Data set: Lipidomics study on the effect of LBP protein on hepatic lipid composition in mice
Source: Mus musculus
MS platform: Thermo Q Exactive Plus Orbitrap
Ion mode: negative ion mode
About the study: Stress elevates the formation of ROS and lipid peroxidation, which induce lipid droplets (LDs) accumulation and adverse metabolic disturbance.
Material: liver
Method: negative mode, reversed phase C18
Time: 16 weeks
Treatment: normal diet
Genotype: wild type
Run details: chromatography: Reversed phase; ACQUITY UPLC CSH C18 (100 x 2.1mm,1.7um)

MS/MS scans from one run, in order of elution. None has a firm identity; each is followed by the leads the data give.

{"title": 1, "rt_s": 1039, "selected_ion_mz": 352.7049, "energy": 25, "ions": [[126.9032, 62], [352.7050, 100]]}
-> Reads as inorganic or metal-containing ion. Estimated probability 0.65.

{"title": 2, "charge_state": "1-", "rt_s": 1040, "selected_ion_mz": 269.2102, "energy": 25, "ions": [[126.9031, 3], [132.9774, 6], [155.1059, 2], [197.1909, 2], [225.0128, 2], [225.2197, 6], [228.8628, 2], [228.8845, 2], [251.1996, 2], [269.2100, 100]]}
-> Ion formula probably C16H29O3-. This scan alone may not settle the call.

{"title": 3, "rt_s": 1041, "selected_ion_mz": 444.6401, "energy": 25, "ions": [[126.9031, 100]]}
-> Reads as inorganic or metal-containing ion. This scan alone may not settle the call. Estimated probability 0.78.

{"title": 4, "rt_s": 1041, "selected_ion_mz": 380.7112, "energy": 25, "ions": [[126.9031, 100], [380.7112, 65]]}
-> Reads as inorganic or metal-containing ion. Estimated probability 0.65.

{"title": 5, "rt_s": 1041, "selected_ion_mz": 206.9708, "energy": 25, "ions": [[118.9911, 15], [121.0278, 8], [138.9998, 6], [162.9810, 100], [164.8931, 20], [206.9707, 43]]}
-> Reads as inorganic or metal-containing ion. This scan alone may not settle the call. Estimated probability 0.78.

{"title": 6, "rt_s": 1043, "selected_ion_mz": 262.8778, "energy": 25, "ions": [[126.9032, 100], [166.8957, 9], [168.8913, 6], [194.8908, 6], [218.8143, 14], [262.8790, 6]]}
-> Reads as inorganic or metal-containing ion. Estimated probability 0.80. The spectrum may be mixed.

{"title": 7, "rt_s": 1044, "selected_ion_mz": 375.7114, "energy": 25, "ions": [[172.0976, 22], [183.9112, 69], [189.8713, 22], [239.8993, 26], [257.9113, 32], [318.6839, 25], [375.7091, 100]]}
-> Reads as inorganic or metal-containing ion. Estimated probability 0.65.

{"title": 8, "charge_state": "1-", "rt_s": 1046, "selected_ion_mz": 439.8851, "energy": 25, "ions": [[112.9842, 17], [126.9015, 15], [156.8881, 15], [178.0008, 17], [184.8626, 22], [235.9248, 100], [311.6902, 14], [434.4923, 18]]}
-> Reads as inorganic or metal-containing ion. Estimated probability 0.80.
